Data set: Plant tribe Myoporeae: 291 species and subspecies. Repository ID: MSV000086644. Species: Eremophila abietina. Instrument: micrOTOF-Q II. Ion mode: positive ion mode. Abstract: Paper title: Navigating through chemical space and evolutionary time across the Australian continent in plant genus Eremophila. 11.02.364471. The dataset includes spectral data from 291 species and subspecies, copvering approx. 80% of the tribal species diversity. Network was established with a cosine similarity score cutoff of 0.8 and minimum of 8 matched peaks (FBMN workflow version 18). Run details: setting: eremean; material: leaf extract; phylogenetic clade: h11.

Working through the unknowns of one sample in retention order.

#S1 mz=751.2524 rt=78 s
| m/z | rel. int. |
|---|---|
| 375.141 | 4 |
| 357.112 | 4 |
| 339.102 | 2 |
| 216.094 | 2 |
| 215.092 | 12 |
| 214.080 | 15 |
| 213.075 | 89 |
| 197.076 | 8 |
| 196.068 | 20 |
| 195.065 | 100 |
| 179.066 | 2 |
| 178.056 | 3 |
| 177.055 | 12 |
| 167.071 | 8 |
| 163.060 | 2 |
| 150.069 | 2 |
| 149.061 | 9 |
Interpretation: Best ion formula, uncertain: C32H45O20+. The selected precursor is its M+2 isotope peak. (p = 0.75)

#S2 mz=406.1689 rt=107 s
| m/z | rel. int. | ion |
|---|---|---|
| 229.109 | 8 |  |
| 228.086 | 5 | C10H14NO5+ |
| 227.095 | 12 |  |
| 211.092 | 4 |  |
| 210.084 | 9 |  |
| 209.173 | 4 |  |
| 209.080 | 96 | C11H13O4+ |
| 193.081 | 5 |  |
| 192.071 | 4 |  |
| 191.071 | 19 | C11H11O3+ |
| 182.092 | 4 |  |
| 181.087 | 16 | C10H13O3+ |
| 179.072 | 7 |  |
| 178.066 | 7 | C13H8N+ |
| 177.054 | 59 | C10H9O3+ |
| 163.067 | 4 |  |
| 150.061 | 8 |  |
| 149.059 | 100 | C9H9O2+ |
| 127.039 | 4 |  |
| 121.063 | 13 | C8H9O+ |
| 115.042 | 4 |  |
| 91.051 | 4 |  |
| 85.044 | 5 |  |
| 81.070 | 4 |  |
| 79.052 | 6 |  |
Interpretation: Likely Geniposide, COC(=O)C1=COC(OC2OC(CO)C(O)C(O)C2O)C2C(CO)=CCC12 or a close isomer (C17H24O10, [M+NH4]+). Likely class: Prenol lipids. (p = 0.84).
Ranked candidates for C17H24O10 [M+NH4]+: Geniposide, COC(=O)C1=COC(OC2OC(CO)C(O)C(O)C2O)C2C(CO)=CCC12 (35%); 7,8-Dehydropenstemonoside, COC(=O)C1=COC(OC2OC(CO)C(O)C(O)C2O)C2C(C)=CC(O)C12 (6%); something else (59%)

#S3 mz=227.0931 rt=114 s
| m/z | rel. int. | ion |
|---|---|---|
| 191.064 | 5 |  |
| 178.055 | 4 |  |
| 177.059 | 5 |  |
| 163.086 | 3 |  |
| 159.045 | 5 | C10H7O2+ (CH8O3 lost) |
| 150.062 | 7 |  |
| 149.059 | 56 | C9H9O2+ (C2H6O3 lost) |
| 147.046 | 3 |  |
| 137.060 | 3 |  |
| 132.063 | 3 |  |
| 131.051 | 15 |  |
| 122.070 | 4 |  |
| 121.065 | 100 | C8H9O+ |
| 109.063 | 3 |  |
| 107.046 | 3 |  |
| 105.069 | 13 | C8H9+ |
| 103.055 | 15 | C8H7+ |
| 95.051 | 6 | C6H7O+ |
| 94.072 | 4 |  |
| 93.069 | 48 | C7H9+ |
| 91.054 | 28 | C7H7+ |
| 83.013 | 3 |  |
| 81.070 | 18 | C6H9+ |
| 81.033 | 5 | C5H5O+ |
| 80.056 | 4 |  |
| 79.056 | 9 | C6H7+ |
| 77.063 | 3 |  |
| 77.038 | 12 | C6H5+ |
| 71.012 | 4 |  |
Interpretation: Tentatively Genipin, COC(=O)C1=COC(O)C2C(CO)=CCC12 or a related isomer (C11H14O5, [M+H]+). Likely class: Prenol lipids. (p = 0.57).
Ranked candidates for C11H14O5 [M+H]+: Genipin, COC(=O)C1=COC(O)C2C(CO)=CCC12 (33%); Verbenalol, COC(=O)C1=COC(O)C2C(C)CC(=O)C12 (11%); COC1OC=C(C(=O)O)C2CC=C(CO)C12 (3%); something else (53%)

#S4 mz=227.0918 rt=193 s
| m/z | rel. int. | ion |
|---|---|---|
| 181.953 | 2 |  |
| 177.052 | 6 |  |
| 160.044 | 3 |  |
| 159.044 | 6 | C10H7O2+ (CH8O3 lost) |
| 150.063 | 4 |  |
| 149.059 | 45 | C9H9O2+ (C2H6O3 lost) |
| 147.042 | 2 |  |
| 135.048 | 3 |  |
| 132.054 | 3 |  |
| 131.050 | 7 | C9H7O+ (C2H8O4 lost) |
| 122.066 | 9 |  |
| 121.140 | 2 |  |
| 121.064 | 100 | C8H9O+ |
| 119.049 | 4 | C8H7O+ |
| 109.062 | 3 |  |
| 107.050 | 4 |  |
| 105.046 | 4 |  |
| 104.056 | 2 |  |
| 103.083 | 3 |  |
| 103.054 | 14 | C8H7+ |
| 97.975 | 2 |  |
| 95.085 | 2 |  |
| 94.074 | 3 |  |
| 93.070 | 28 | C7H9+ |
| 91.055 | 18 | C7H7+ |
| 81.069 | 17 | C6H9+ |
| 81.035 | 4 | C5H5O+ |
| 79.054 | 7 | C6H7+ |
| 77.037 | 18 | C6H5+ |
| 71.011 | 3 |  |
| 63.015 | 2 |  |
Interpretation: Tentatively Genipin, COC(=O)C1=COC(O)C2C(CO)=CCC12 or a related isomer (C11H14O5, [M+H]+). Likely class: Prenol lipids. (p = 0.57).
Ranked candidates for C11H14O5 [M+H]+: Genipin, COC(=O)C1=COC(O)C2C(CO)=CCC12 (33%); Verbenalol, COC(=O)C1=COC(O)C2C(C)CC(=O)C12 (11%); COC1OC=C(C(=O)O)C2CC=C(CO)C12 (3%); something else (53%)

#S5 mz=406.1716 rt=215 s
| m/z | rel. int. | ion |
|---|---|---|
| 229.101 | 4 |  |
| 228.094 | 3 |  |
| 227.089 | 18 | C11H15O5+ |
| 211.065 | 3 |  |
| 210.086 | 10 |  |
| 209.080 | 72 | C11H13O4+ |
| 200.043 | 4 |  |
| 192.070 | 5 |  |
| 191.069 | 21 | C11H11O3+ |
| 182.086 | 4 |  |
| 181.083 | 19 |  |
| 179.063 | 3 |  |
| 178.057 | 10 |  |
| 177.055 | 75 | C10H9O3+ |
| 163.072 | 3 |  |
| 161.054 | 3 |  |
| 159.048 | 8 |  |
| 155.102 | 3 |  |
| 151.066 | 3 |  |
| 150.067 | 8 |  |
| 149.059 | 100 | C9H9O2+ |
| 145.049 | 6 | C6H9O4+ |
| 131.049 | 5 | C9H7O+ |
| 121.065 | 16 | C8H9O+ |
| 105.073 | 4 |  |
| 91.062 | 3 |  |
| 81.072 | 3 |  |
| 79.053 | 5 | C6H7+ |
| 77.040 | 3 |  |
Interpretation: Tentatively Geniposide, COC(=O)C1=COC(OC2OC(CO)C(O)C(O)C2O)C2C(CO)=CCC12 or a related isomer (C17H24O10, [M+NH4]+). Likely class: Prenol lipids. (p = 0.53).
Ranked candidates for C17H24O10 [M+NH4]+: Geniposide, COC(=O)C1=COC(OC2OC(CO)C(O)C(O)C2O)C2C(CO)=CCC12 (53%); 7,8-Dehydropenstemonoside, COC(=O)C1=COC(OC2OC(CO)C(O)C(O)C2O)C2C(C)=CC(O)C12 (6%); something else (41%)

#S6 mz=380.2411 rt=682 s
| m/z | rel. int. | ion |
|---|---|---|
| 347.222 | 56 |  |
| 329.210 | 34 |  |
| 316.197 | 25 |  |
| 315.194 | 100 | C20H27O3+ (CH7NO2 lost) |
| 301.217 | 19 | C20H29O2+ (CH5NO3 lost) |
| 297.184 | 39 | C20H25O2+ (CH9NO3 lost) |
| 288.204 | 19 |  |
| 287.199 | 86 | C19H27O2+ (C2H7NO3 lost) |
| 273.149 | 21 |  |
| 269.189 | 77 | C19H25O+ |
| 251.178 | 31 | C19H23+ |
| 241.195 | 64 | C18H25+ |
| 213.129 | 29 |  |
| 191.107 | 21 | C12H15O2+ |
| 185.131 | 31 | C14H17+ |
| 173.131 | 42 | C13H17+ |
| 171.116 | 26 | C13H15+ |
| 163.075 | 17 | C10H11O2+ |
| 161.097 | 19 | C11H13O+ |
| 159.116 | 28 | C12H15+ |
| 151.074 | 21 | C9H11O2+ |
| 149.129 | 20 |  |
| 147.117 | 29 | C11H15+ |
| 145.100 | 24 | C11H13+ |
| 135.116 | 61 | C10H15+ |
| 135.080 | 24 | C9H11O+ |
| 133.101 | 46 | C10H13+ |
| 131.086 | 20 | C10H11+ |
| 123.117 | 33 | C9H15+ |
| 121.100 | 57 | C9H13+ |
| 119.086 | 25 | C9H11+ |
| 109.100 | 36 | C8H13+ |
| 107.085 | 58 | C8H11+ |
| 95.086 | 31 | C7H11+ |
| 93.070 | 46 | C7H9+ |
| 81.069 | 31 | C6H9+ |
Interpretation: Best ion formula, uncertain: C21H34NO5+. (p = 0.52)

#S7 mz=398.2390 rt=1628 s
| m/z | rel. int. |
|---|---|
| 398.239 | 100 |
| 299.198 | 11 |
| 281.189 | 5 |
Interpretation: Best ion formula, uncertain: C21H33N3NaO3+. Another ion of the same compound would help confirm this. (p = 0.77)
